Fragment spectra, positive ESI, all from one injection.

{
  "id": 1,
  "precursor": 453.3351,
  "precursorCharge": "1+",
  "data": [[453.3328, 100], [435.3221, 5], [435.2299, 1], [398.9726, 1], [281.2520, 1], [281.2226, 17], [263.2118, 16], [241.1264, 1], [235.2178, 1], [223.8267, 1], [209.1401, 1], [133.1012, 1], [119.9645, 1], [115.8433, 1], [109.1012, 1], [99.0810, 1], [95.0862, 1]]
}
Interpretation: Candidate ion formulas, none certain: C25H45N2O5+ (score 0.32, explains 72%). Low-mass fragments fit 99.0810 C6H11O+, 95.0862 C7H11+. Observed at 442 s.

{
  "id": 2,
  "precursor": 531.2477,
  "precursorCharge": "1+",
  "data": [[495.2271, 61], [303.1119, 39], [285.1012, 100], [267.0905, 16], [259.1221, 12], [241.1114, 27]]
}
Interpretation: Candidate ion formulas, none certain: C29H36N2NaO6+ (score 0.09, explains 89%). Mass differences fit 2 H2O to 495.2271. Observed at 302 s.

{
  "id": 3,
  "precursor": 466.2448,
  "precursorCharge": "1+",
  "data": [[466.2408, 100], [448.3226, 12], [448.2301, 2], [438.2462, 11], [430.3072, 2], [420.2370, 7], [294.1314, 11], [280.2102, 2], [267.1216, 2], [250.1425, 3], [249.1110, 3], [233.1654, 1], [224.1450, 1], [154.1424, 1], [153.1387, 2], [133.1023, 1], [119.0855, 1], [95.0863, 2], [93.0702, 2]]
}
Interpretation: Best ion formula, uncertain: C22H37NNaO8+. This ion alone may not settle the call. Observed at 420 s.
Peaks: 466.2408 = precursor; 448.2301 = C22H35NNaO7+ (H2O lost); 438.2462 = C21H37NNaO7+ (CO lost); 420.2370 = C21H35NNaO6+ (CH2O2 lost); 294.1314 = C13H21NNaO5+ (C9H16O3 lost); 267.1216 = C12H20NaO5+ (C10H17NO3 lost); 250.1425 = C12H21NNaO3+; 249.1110 = C12H18NaO4+; 224.1450 = C16H18N+; 133.1023 = C10H13+; 119.0855 = C9H11+; 95.0863 = C7H11+; 93.0702 = C7H9+

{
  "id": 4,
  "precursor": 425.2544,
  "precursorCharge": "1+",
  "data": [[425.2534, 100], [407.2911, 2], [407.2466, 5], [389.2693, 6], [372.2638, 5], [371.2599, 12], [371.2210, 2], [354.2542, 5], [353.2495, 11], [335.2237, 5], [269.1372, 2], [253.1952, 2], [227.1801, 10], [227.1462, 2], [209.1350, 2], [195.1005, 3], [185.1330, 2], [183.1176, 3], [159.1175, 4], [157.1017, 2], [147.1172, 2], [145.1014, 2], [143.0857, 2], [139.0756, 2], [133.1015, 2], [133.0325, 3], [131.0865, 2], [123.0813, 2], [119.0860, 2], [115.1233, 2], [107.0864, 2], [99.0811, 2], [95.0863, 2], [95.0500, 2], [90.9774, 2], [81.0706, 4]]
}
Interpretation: Candidate ion formulas, none certain: C24H33N4O3+ (score 0.23, explains 73%). Mass differences fit H2O to 407.2466. Low-mass fragments fit 159.1175 C12H15+, 157.1017 C12H13+, 147.1172 C11H15+, 145.1014 C11H13+, 143.0857 C11H11+, 133.1015 C10H13+, 131.0865 C10H11+, 123.0813 C8H11O+, 119.0860 C9H11+, 115.1233 C6H15N2+, 107.0864 C8H11+, 99.0811 C6H11O+, 95.0863 C7H11+, 95.0500 C6H7O+, 81.0706 C6H9+. Observed at 412 s.

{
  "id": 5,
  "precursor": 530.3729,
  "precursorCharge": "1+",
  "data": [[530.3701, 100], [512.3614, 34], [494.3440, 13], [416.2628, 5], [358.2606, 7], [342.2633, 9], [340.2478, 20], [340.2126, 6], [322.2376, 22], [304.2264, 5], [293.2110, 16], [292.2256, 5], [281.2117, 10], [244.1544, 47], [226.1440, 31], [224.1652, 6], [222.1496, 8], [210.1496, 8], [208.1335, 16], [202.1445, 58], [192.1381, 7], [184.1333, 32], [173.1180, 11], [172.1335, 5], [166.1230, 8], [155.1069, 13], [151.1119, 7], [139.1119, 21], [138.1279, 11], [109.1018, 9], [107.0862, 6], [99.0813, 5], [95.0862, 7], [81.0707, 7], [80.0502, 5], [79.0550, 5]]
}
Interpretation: Best ion formula, uncertain: C28H52NO8+. This scan alone may not settle the call. Observed at 408 s.
Peaks: 530.3701 = precursor; 512.3614 = C28H50NO7+ (H2O lost); 358.2606 = C19H36NO5+ (C9H16O3 lost); 342.2633 = C19H36NO4+ (C9H16O4 lost); 340.2478 = C19H34NO4+ (C9H18O4 lost); 340.2126 = C18H30NO5+ (C10H22O3 lost); 322.2376 = C19H32NO3+; 293.2110 = C18H29O3+; 281.2117 = C17H29O3+; 244.1544 = C12H22NO4+; 226.1440 = C12H20NO3+; 224.1652 = C13H22NO2+; 222.1496 = C13H20NO2+; 210.1496 = C12H20NO2+; 208.1335 = C12H18NO2+; 202.1445 = C10H20NO3+; 192.1381 = C12H18NO+; 184.1333 = C10H18NO2+; 173.1180 = C9H17O3+; 172.1335 = C9H18NO2+; 166.1230 = C10H16NO+; 155.1069 = C9H15O2+; 151.1119 = C10H15O+; 139.1119 = C9H15O+; 138.1279 = C9H16N+; 109.1018 = C8H13+; 107.0862 = C8H11+; 99.0813 = C6H11O+; 95.0862 = C7H11+; 81.0707 = C6H9+; 80.0502 = C5H6N+; 79.0550 = C6H7+

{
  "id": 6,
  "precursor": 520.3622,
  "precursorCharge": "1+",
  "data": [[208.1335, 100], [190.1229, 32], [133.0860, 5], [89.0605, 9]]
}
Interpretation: Candidate ion formulas, none certain: C30H50NO6+ (score 0.47, explains 97%). Low-mass fragments fit 89.0605 C4H9O2+. Observed at 409 s.

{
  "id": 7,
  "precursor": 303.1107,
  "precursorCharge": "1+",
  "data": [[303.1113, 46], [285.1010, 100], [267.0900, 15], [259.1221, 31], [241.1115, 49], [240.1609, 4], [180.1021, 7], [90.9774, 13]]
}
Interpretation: Candidate ion formulas, none certain: C12H20N2O5P+ (score 0.19, explains 78%); C13H20ClN2O4+ (score 0.10, explains 78%). Mass differences fit H2O to 285.1010, 2 H2O to 267.0900, CO2 to 259.1221. Observed at 303 s.

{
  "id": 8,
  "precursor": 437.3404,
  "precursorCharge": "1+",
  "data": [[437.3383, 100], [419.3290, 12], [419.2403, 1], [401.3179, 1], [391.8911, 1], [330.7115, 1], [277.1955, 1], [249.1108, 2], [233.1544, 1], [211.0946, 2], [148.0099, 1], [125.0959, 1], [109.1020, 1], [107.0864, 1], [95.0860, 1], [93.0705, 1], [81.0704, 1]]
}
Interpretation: Candidate ion formulas, none certain: C25H45N2O4+ (score 0.16, explains 59%); C23H50O5P+ (score 0.15, explains 59%). Low-mass fragments fit 109.1020 C8H13+, 95.0860 C7H11+, 93.0705 C7H9+, 81.0704 C6H9+. Observed at 453 s.

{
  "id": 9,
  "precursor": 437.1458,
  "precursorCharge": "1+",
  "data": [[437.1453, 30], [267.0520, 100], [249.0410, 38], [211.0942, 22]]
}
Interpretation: Candidate ion formulas, none certain: C22H21N4O6+ (score 0.24, explains 67%). Observed at 293 s.

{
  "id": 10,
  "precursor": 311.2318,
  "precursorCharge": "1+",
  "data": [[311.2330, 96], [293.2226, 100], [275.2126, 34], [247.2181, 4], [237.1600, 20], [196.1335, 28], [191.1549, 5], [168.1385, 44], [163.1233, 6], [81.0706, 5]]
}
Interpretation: Ion C17H31N2O3+, likely [M+H]+ of C17H30N2O3; structure open. Observed at 314 s.
Peaks: 311.2330 = precursor; 293.2226 = C17H29N2O2+ (H2O lost); 275.2126 = C17H27N2O+ (2 H2O lost); 247.2181 = C16H27N2+ (CH2O2 + H2O lost); 237.1600 = C13H21N2O2+ (C4H10O lost); 196.1335 = C11H18NO2+ (C6H13NO lost); 191.1549 = C12H19N2+ (C5H12O3 lost); 168.1385 = C10H18NO+ (C7H13NO2 lost); 163.1233 = C10H15N2+ (C7H16O3 lost); 81.0706 = C6H9+

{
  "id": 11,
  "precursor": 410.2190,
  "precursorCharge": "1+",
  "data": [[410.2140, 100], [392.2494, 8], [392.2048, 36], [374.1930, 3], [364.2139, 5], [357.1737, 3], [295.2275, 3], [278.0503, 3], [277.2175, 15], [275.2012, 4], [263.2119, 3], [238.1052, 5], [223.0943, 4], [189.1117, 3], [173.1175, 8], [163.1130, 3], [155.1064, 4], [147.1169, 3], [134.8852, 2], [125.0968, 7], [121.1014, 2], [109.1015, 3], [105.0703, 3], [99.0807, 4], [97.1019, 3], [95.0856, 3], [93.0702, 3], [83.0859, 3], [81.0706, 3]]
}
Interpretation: Mass differences fit CH2O2 to 364.2139. Low-mass fragments fit 163.1130 C11H15O+, 147.1169 C11H15+, 125.0968 C8H13O+, 121.1014 C9H13+, 109.1015 C8H13+, 105.0703 C8H9+, 97.1019 C7H13+, 95.0856 C7H11+, 93.0702 C7H9+, 83.0859 C6H11+, 81.0706 C6H9+. Observed at 328 s.

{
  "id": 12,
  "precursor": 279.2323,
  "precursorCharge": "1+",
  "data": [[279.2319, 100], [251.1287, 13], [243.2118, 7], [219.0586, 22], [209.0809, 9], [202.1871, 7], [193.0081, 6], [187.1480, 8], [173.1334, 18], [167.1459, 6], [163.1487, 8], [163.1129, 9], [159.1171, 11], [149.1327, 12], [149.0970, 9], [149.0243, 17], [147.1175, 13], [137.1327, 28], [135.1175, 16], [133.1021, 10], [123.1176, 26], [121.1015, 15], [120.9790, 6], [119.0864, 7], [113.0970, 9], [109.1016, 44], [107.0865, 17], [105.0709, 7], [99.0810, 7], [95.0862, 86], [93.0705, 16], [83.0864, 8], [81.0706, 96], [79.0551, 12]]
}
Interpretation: Probably FA 18:3, C18H30O2, as [M+H]+. Observed at 409 s.
Peaks: 279.2319 = precursor; 243.2118 = C18H27+ (2 H2O lost); 163.1487 = C12H19+ (C6H12O2 lost); 163.1129 = C11H15O+ (C7H16O lost); 149.1327 = C11H17+ (C7H14O2 lost); 149.0970 = C10H13O+ (C8H18O lost); 147.1175 = C11H15+ (C7H16O2 lost); 137.1327 = C10H17+ (C8H14O2 lost); 135.1175 = C10H15+ (C8H16O2 lost); 133.1021 = C10H13+ (C8H18O2 lost); 123.1176 = C9H15+ (C9H16O2 lost); 121.1015 = C9H13+ (C9H18O2 lost); 119.0864 = C9H11+ (C9H20O2 lost); 113.0970 = C7H13O+ (C11H18O lost); 109.1016 = C8H13+ (C10H18O2 lost); 107.0865 = C8H11+ (C10H20O2 lost); 105.0709 = C8H9+ (C10H22O2 lost); 99.0810 = C6H11O+ (C12H20O lost); 95.0862 = C7H11+ (C11H20O2 lost); 93.0705 = C7H9+ (C11H22O2 lost); 83.0864 = C6H11+ (C12H20O2 lost); 81.0706 = C6H9+ (C12H22O2 lost); 79.0551 = C6H7+

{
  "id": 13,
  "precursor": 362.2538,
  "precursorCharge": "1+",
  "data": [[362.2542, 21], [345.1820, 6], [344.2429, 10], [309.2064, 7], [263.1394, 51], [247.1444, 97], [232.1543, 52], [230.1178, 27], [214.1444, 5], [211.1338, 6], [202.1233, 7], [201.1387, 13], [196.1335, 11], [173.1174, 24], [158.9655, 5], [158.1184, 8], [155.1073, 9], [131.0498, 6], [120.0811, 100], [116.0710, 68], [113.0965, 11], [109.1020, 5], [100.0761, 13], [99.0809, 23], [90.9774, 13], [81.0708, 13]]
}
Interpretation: Best ion formula, uncertain: C18H36NO6+. This spectrum alone may not be enough to confirm it. Observed at 253 s.
Peaks: 362.2542 = precursor; 344.2429 = C18H34NO5+ (H2O lost); 309.2064 = C18H29O4+ (2 H2O + NH3 lost); 232.1543 = C11H22NO4+ (C7H14O2 lost); 214.1444 = C11H20NO3+ (C7H16O3 lost); 196.1335 = C11H18NO2+ (C7H18O4 lost); 173.1174 = C9H17O3+ (C9H19NO3 lost); 158.1184 = C8H16NO2+; 155.1073 = C9H15O2+; 131.0498 = C9H7O+; 113.0965 = C7H13O+; 109.1020 = C8H13+; 99.0809 = C6H11O+; 81.0708 = C6H9+

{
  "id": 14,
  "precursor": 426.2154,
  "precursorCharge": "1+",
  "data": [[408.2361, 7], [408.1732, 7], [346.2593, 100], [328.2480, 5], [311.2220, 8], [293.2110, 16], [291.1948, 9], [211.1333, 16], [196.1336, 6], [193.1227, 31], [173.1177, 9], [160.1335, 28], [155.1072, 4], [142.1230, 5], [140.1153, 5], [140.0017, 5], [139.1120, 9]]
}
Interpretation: Candidate ion formulas, none certain: C18H36NO8S+ (score 0.12, explains 73%). Mass differences fit SO3 to 346.2593. Observed at 367 s.

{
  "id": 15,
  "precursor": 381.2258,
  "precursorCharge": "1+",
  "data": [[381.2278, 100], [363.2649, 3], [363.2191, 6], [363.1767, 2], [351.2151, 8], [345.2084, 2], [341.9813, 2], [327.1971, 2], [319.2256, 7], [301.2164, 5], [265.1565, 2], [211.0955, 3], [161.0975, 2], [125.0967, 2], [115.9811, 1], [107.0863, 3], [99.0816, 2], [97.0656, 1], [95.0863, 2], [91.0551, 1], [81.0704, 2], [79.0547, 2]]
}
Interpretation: Mass differences fit CH2O to 351.2151. Low-mass fragments fit 107.0863 C8H11+, 99.0816 C6H11O+, 97.0656 C6H9O+, 95.0863 C7H11+, 91.0551 C7H7+, 81.0704 C6H9+, 79.0547 C6H7+. Commonly read as 91.0551 (benzyl or tropylium), though other structures fit. Observed at 412 s.

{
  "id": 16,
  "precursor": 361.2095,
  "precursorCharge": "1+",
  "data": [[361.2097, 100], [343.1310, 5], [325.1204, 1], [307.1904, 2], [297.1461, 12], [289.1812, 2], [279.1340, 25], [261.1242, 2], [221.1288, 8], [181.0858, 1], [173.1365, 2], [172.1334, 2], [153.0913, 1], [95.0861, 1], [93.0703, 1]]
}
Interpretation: The ion is C18H30N2NaO4+. This ion alone may not settle the call. Observed at 297 s.

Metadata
Source: Mus musculus
Mass spectrometer: Q Exactive
Preparation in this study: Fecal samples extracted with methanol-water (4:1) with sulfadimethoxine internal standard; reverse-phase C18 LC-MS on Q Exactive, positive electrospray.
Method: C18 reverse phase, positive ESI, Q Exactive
Extract: methanol-water (4:1)
Material: feces
Health: healthy
Title: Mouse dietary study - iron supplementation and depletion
Tags: Dietary study, iron, metals
Accession: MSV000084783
